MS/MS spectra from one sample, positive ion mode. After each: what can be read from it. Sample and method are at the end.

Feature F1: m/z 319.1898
109.0645 = 100 C7H9O+;
127.0758 = 25 C7H11O2+;
107.0843 = 15 C8H11+;
249.1068 = 11;
188.1157 = 10;
155.0639 = 10;
200.1038 = 8;
149.1060 = 7;
107.0559 = 6;
175.0508 = 5;
121.0973 = 4;
277.0641 = 3;
108.0665 = 2;
215.0633 = 2;
109.0996 = 2;
159.0938 = 2;
277.1254 = 2;
157.8284 = 2;
258.7916 = 1
Which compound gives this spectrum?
C19H27O4+; most likely C19H26O4 as [M+H]+. No structure assigned. Confidence 0.72. Observed at 18.6 min.

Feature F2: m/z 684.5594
133.0846 = 100;
177.1113 = 32;
117.0907 = 13 C6H13O2+;
120.9661 = 10;
221.1366 = 7;
345.2336 = 6;
111.1171 = 6 C8H15+;
125.1283 = 5;
111.0779 = 5;
155.1756 = 5;
594.1570 = 4;
113.1336 = 4;
127.1480 = 4 C9H19+;
326.1415 = 4;
113.0582 = 4;
161.1127 = 4;
235.1217 = 4;
289.1406 = 4;
415.2119 = 3;
169.1956 = 3;
107.0837 = 3;
220.1197 = 3
What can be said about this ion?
C36H78NO10+; most likely C36H74O10 as [M+NH4]+. No structure assigned. Class: Organooxygen compounds. Confidence 0.75. Observed at 18.7 min.
Structure candidates for C36H74O10 [M+NH4]+, most likely first: CCCCCCCCCCCCCCCCCCOCCOCCOCCOCCOCCOCCOCCOCCOCCO, p=0.43; CCCCCCCCCCOCCOCCOCCOCCOCCOCCOCCOCCOCCOCCCCCCCC, p=0.08; not listed, p=0.49

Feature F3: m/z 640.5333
133.0844 = 100;
177.1100 = 18;
117.0900 = 13 C6H13O2+;
343.2140 = 11;
111.1156 = 10 C8H15+;
113.1319 = 9 C8H17+;
140.0643 = 7;
127.1500 = 6;
221.1466 = 5;
283.2632 = 5 C18H35O2+;
360.0789 = 4;
341.2039 = 4;
141.1618 = 4;
109.1041 = 4;
221.1314 = 4 C17H17+;
151.0928 = 4;
344.2187 = 4;
580.3832 = 4;
342.1715 = 4;
102.0691 = 3;
195.1165 = 3;
311.2893 = 3
Best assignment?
C34H74NO9+; most likely C34H70O9 as [M+NH4]+. No structure assigned. Confidence 0.75. Observed at 18.7 min.
Structure candidates for C34H70O9 [M+NH4]+, most likely first: CCCCCCCCCCCCCCCCCCOCCOCCOCCOCCOCCOCCOCCOCCO, p=0.48; CCCCCCCCCCOCCOCCOCCOCCOCCOCCOCCOCCOCCCCCCCC, p=0.08; not listed, p=0.44

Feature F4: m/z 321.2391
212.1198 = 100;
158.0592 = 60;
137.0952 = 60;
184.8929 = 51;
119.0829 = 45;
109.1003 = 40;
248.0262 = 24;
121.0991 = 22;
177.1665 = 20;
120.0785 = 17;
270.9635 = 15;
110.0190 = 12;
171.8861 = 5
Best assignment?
Best ion formula, uncertain: C18H34NaO3+. This ion alone may not settle the call. Some main peaks are unassigned, so the spectrum may be mixed. Observed at 18.8 min.

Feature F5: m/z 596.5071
133.0850 = 100;
177.1113 = 18;
111.1151 = 12 C8H15+;
220.1095 = 6;
155.1752 = 5;
151.0935 = 4;
117.0888 = 4;
138.0246 = 4;
111.0428 = 4;
267.0964 = 3;
423.8617 = 3;
365.1592 = 3;
305.1377 = 3;
419.2343 = 3;
400.2557 = 3;
169.0706 = 3;
328.0892 = 2;
240.0595 = 2;
113.1295 = 2;
564.3477 = 2;
354.1253 = 2;
131.0650 = 2
Best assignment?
[M+NH4]+ of C32H66O8; a weak lead is CCCCCCCCCCCCCCCCCCOCCOCCOCCOCCOCCOCCOCCO or something close to it. Class: Organooxygen compounds. Confidence 0.52. Observed at 18.9 min.
Structure candidates for C32H66O8 [M+NH4]+, most likely first: CCCCCCCCCCCCCCCCCCOCCOCCOCCOCCOCCOCCOCCO, p=0.50; not listed, p=0.50

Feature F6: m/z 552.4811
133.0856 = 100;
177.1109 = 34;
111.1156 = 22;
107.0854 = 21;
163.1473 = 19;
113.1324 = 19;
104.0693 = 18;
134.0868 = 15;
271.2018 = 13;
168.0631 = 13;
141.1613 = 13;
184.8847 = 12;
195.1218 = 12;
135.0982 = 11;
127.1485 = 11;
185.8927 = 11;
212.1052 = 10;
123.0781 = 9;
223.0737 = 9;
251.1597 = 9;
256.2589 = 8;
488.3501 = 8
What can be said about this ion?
Low-mass fragments fit 163.1473 C12H19+, 127.1485 C9H19+, 113.1324 C8H17+, 111.1156 C8H15+, 107.0854 C8H11+, 104.0693 C4H10NO2+. Observed at 19.1 min.

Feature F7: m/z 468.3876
133.0841 = 100;
154.1231 = 26 C9H16NO+;
111.1143 = 23;
343.2125 = 17;
350.1242 = 16;
163.1140 = 15;
267.1177 = 15;
195.1179 = 13;
425.2283 = 12;
216.7450 = 12;
117.0901 = 11 C6H13O2+;
130.0594 = 9;
246.8500 = 8;
123.8810 = 7;
311.8181 = 7;
273.1842 = 6;
345.3345 = 6 C21H45O3+;
342.1946 = 6;
174.0502 = 6;
404.4844 = 6;
161.1319 = 5 C12H17+;
227.1300 = 4
Annotation?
Best ion formula, uncertain: C24H54NO7+. Confidence 0.63. Observed at 19.1 min.

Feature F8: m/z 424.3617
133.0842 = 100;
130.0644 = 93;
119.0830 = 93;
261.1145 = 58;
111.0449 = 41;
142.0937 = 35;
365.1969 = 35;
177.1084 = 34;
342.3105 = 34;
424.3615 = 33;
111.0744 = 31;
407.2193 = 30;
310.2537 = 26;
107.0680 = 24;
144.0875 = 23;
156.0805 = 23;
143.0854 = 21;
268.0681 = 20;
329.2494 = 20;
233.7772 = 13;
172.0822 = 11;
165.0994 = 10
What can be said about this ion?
Low-mass fragments fit 156.0805 C11H10N+, 143.0854 C11H11+, 130.0644 C9H8N+, 111.0449 C6H7O2+. Commonly read as 130.0644 (indole methylene), though other structures fit. Observed at 19.2 min.

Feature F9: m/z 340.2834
280.2596 = 100;
142.1590 = 42 C9H20N+;
109.0999 = 33 C8H13+;
182.1902 = 32 C12H24N+;
119.0837 = 28 C9H11+;
105.0705 = 24 C8H9+;
154.1216 = 22 C9H16NO+;
123.1164 = 20 C9H15+;
107.0855 = 18 C8H11+;
112.0203 = 18;
137.0951 = 17 C9H13O+;
168.1351 = 17;
168.1747 = 16 C11H22N+;
147.1142 = 15;
150.1273 = 14 C10H16N+;
182.1526 = 12 C11H20NO+;
298.2691 = 11;
128.1401 = 11;
133.0984 = 10;
175.1423 = 10;
151.1068 = 10;
215.0842 = 10
What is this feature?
C20H38NO3+; most likely C20H37NO3 as [M+H]+. No structure assigned. Confidence 0.75. Observed at 19.2 min.

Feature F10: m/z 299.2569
105.0695 = 100 C8H9+;
109.0995 = 70 C8H13+;
111.0782 = 54;
133.1000 = 53 C10H13+;
267.0132 = 48;
107.0858 = 45 C8H11+;
192.8702 = 27;
123.1167 = 27 C9H15+;
135.1143 = 23;
101.0564 = 19;
132.0835 = 15;
250.9729 = 14;
149.1236 = 13;
248.9875 = 12;
119.0861 = 12 C9H11+;
170.0755 = 12;
205.0110 = 12;
107.0601 = 11;
209.0287 = 10;
249.9808 = 9;
200.1142 = 9;
131.0869 = 8
Best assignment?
Best ion formula, uncertain: C18H35O3+. Confidence 0.58. Observed at 19.3 min.

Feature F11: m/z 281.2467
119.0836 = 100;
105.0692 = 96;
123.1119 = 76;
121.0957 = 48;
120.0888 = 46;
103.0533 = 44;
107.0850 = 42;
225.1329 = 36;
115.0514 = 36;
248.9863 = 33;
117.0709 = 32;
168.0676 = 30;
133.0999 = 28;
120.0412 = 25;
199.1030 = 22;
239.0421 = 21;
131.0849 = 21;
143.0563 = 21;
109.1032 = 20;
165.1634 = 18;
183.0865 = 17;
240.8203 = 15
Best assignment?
Best ion formula, uncertain: C18H33O2+. Some main peaks are unassigned, so the spectrum may be mixed. Observed at 19.4 min.

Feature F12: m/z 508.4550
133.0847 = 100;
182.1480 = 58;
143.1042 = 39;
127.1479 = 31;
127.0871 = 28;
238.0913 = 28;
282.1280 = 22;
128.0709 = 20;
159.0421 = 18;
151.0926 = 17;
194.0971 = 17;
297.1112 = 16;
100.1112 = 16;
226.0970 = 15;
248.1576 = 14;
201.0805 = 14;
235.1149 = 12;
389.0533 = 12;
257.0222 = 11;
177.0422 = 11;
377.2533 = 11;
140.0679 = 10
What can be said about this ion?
Low-mass fragments fit 127.1479 C9H19+, 127.0871 C6H11N2O+, 100.1112 C6H14N+. Observed at 19.5 min.

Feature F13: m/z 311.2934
109.1006 = 100 C8H13+;
123.1169 = 40 C9H15+;
107.0850 = 29 C8H11+;
121.1000 = 23 C9H13+;
135.1150 = 11 C10H15+;
119.0834 = 6;
107.0596 = 5;
267.0088 = 5;
111.0418 = 5;
181.0638 = 4;
122.1094 = 4;
137.1275 = 3;
105.0668 = 3;
149.1308 = 3;
190.0905 = 3;
162.0738 = 3;
139.8335 = 2;
133.0981 = 2;
167.0544 = 2;
106.0687 = 2;
148.0844 = 2;
161.1315 = 2
Which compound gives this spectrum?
C20H39O2+; most likely C20H38O2 as [M+H]+. No structure assigned. Confidence 0.83. Observed at 19.7 min.

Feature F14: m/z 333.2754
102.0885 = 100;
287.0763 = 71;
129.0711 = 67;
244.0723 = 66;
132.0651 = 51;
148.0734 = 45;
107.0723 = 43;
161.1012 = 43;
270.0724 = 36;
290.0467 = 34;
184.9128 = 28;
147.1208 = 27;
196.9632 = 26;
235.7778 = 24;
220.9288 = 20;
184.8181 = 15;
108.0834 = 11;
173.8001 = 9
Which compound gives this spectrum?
The ion is C20H38NaO2+. This ion alone may not settle the call. Some main peaks are unassigned, so the spectrum may be mixed. Observed at 19.7 min.

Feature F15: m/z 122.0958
106.0649 = 100 C7H8N+;
120.0790 = 30;
107.0733 = 28;
106.9699 = 5;
120.1012 = 2;
122.0920 = 2;
119.9376 = 1
What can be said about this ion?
[M+H]+ of C8H11N; a weak lead is N,N-Dimethylaniline, CN(C)c1ccccc1 or something close to it. Class: Pyridines and derivatives. Confidence 0.58. Observed at 19.7 min.
Structure candidates for C8H11N [M+H]+, most likely first: N,N-Dimethylaniline, CN(C)c1ccccc1, p=0.29; 2,4,6-Trimethylpyridine, Cc1cc(C)nc(C)c1, p=0.05; not listed, p=0.66

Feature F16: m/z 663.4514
495.2635 = 100 C30H40O4P+;
439.2021 = 51 C26H32O4P+;
551.3263 = 16 C34H48O4P+;
383.1394 = 13 C22H24O4P+;
496.2631 = 5;
327.0788 = 4;
440.2001 = 4;
109.1009 = 2;
522.4628 = 2;
607.3914 = 2;
459.1706 = 2;
281.1216 = 2;
198.1085 = 1;
343.2191 = 1;
241.1350 = 1;
244.1251 = 1;
381.1360 = 1;
197.1265 = 1
Which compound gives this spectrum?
Likely Tris(2,4-di-tert-butylphenyl)phosphate, CC(C)(C)c1ccc(OP(=O)(Oc2ccc(C(C)(C)C)cc2C(C)(C)C)Oc2ccc(C(C)(C)C)cc2C(C)(C)C)c(C(C)(C)C)c1 or a close isomer (C42H63O4P, [M+H]+). Class: Organic phosphoric acids and derivatives. Confidence 0.82. Observed at 19.8 min.
Structure candidates for C42H63O4P [M+H]+, most likely first: Tris(2,4-di-tert-butylphenyl)phosphate, CC(C)(C)c1ccc(OP(=O)(Oc2ccc(C(C)(C)C)cc2C(C)(C)C)Oc2ccc(C(C)(C)C)cc2C(C)(C)C)c(C(C)(C)C)c1, p=0.43; tris(3,5-ditert-butylphenyl) phosphate, CC(C)(C)c1cc(OP(=O)(Oc2cc(C(C)(C)C)cc(C(C)(C)C)c2)Oc2cc(C(C)(C)C)cc(C(C)(C)C)c2)cc(C(C)(C)C)c1, p=0.03; not listed, p=0.54

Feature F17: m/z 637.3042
337.0226 = 100;
525.1783 = 85 C25H35O8P2+;
393.0848 = 85 C15H23O8P2+;
581.2399 = 82 C29H43O8P2+;
147.1158 = 32 C11H15+;
469.1154 = 27 C21H27O8P2+;
239.0457 = 15 C11H12O4P+;
163.0147 = 7 C5H8O4P+;
295.1088 = 6;
189.1614 = 4 C14H21+;
141.0694 = 4 C11H9+;
227.0458 = 4;
413.0515 = 3;
526.1815 = 3;
161.1308 = 3;
582.2410 = 2;
133.1006 = 2;
283.1070 = 2;
175.0150 = 2;
637.3008 = 2 C33H51O8P2+ (precursor);
338.0273 = 2;
159.0791 = 2
Annotation?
Best ion formula, uncertain: C33H51O8P2+. Class: Organic phosphoric acids and derivatives. Confidence 0.63. Observed at 20.0 min.

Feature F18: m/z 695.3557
581.2406 = 100 C29H43O8P2+;
251.0959 = 62;
173.0702 = 58 C10H9N2O+;
525.1768 = 45 C25H35O8P2+;
620.0356 = 44;
575.5201 = 32;
637.2995 = 31 C33H51O8P2+;
517.3747 = 26;
237.1633 = 24;
463.3167 = 19;
410.2701 = 18;
148.0802 = 16;
164.0840 = 15;
215.1192 = 15;
393.2881 = 13;
165.1043 = 13;
656.2395 = 12;
415.3237 = 11;
359.7244 = 9;
231.0584 = 8;
459.1146 = 5;
352.3463 = 4
Identity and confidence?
Best ion formula, uncertain: C35H57N2O8P2+. This ion alone may not settle the call. Confidence 0.72. Observed at 20.0 min.

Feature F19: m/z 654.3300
581.2422 = 100 C29H43O8P2+;
525.1791 = 56 C25H35O8P2+;
393.0847 = 28 C15H23O8P2+;
337.0226 = 23;
637.3031 = 10 C33H51O8P2+;
469.1147 = 9 C21H27O8P2+;
147.1157 = 6 C11H15+;
239.0459 = 3;
582.2439 = 3;
295.1078 = 2;
526.1788 = 1;
189.1625 = 1
What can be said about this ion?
Likely CC(C)(C)c1ccc(OP2(=O)OCC3(CO2)COP(=O)(Oc2ccc(C(C)(C)C)cc2C(C)(C)C)OC3)c(C(C)(C)C)c1 (C33H50O8P2, [M+NH4]+). Class: Organic phosphoric acids and derivatives. Confidence 0.72. Observed at 20.1 min.
Structure candidates for C33H50O8P2 [M+NH4]+, most likely first: CC(C)(C)c1ccc(OP2(=O)OCC3(CO2)COP(=O)(Oc2ccc(C(C)(C)C)cc2C(C)(C)C)OC3)c(C(C)(C)C)c1, p=0.72; not listed, p=0.28

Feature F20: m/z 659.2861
659.2858 = 100 C33H50NaO8P2+ (precursor);
181.1308 = 17;
195.1067 = 16;
107.0852 = 10 C8H11+;
209.0256 = 9;
125.0924 = 9 C6H14NaO+;
209.0997 = 9;
341.2077 = 8;
211.0516 = 8;
641.4344 = 7;
193.0909 = 7;
333.1879 = 7;
557.4440 = 6;
483.3554 = 6;
263.1358 = 6 C10H25NaO4P+;
389.2190 = 6;
191.1436 = 5 C13H19O+;
189.0848 = 5;
137.0704 = 5;
157.0599 = 5;
508.5922 = 4;
345.2776 = 4
Best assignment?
Best ion formula, uncertain: C33H50NaO8P2+. This ion alone may not settle the call. Confidence 0.83. Observed at 20.3 min.

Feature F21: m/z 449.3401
187.0737 = 100 C12H11O2+;
225.0894 = 61 C15H13O2+;
171.0803 = 46 C12H11O+;
238.0983 = 35;
224.0822 = 31;
197.0943 = 31 C14H13O+;
235.1103 = 31 C17H15O+;
221.0948 = 30 C16H13O+;
109.1003 = 29 C8H13+;
133.0274 = 27 C8H5O2+;
209.0948 = 27 C15H13O+;
211.1099 = 25 C15H15O+;
183.0780 = 24;
161.0582 = 24 C10H9O2+;
195.0814 = 22 C14H11O+;
199.0761 = 22 C13H11O2+;
211.0739 = 22 C14H11O2+;
105.0324 = 22 C7H5O+;
193.1002 = 20 C15H13+;
147.0426 = 19 C9H7O2+;
157.0636 = 16 C11H9O+;
185.0943 = 14 C13H13O+
Annotation?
C31H45O2+; most likely C31H44O2 as [M+H]+. No structure assigned. Class: Prenol lipids. Confidence 0.76. Observed at 20.3 min.
Structure candidates, most likely first: Phytonadione epoxide, (E,2S,3R)-, CC(=CCC12OC1(C)C(=O)c1ccccc1C2=O)CCCC(C)CCCC(C)CCCC(C)C as [M+H-H2O]+, p=0.09; CC(C=CCC(C)CCCC(C)CCCC(C)C)=CC=C1C(=O)c2ccccc2C(=O)C1C as [M+H]+ (in silico), p=0.06; C#CC(C)(CCCC(C)CCCC(C)CCCC(C)C)C1=C(C)C(=O)c2ccccc2C1=O as [M+H]+, p=0.03; not listed, p=0.82

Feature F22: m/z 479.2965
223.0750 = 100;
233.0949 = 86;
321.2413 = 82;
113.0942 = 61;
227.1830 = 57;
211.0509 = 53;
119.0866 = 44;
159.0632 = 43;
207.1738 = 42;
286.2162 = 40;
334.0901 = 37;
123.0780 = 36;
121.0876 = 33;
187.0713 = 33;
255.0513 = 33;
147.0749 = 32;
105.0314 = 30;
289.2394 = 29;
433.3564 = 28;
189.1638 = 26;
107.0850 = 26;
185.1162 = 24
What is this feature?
The ion is C25H44NaO7+. This ion alone may not settle the call. Observed at 20.5 min.

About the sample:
Study organism: Environmental
MS platform: Agilent 6545 LC/Q-TOF
This injection: medium: GAM medium; treatment: Clonazepam
Data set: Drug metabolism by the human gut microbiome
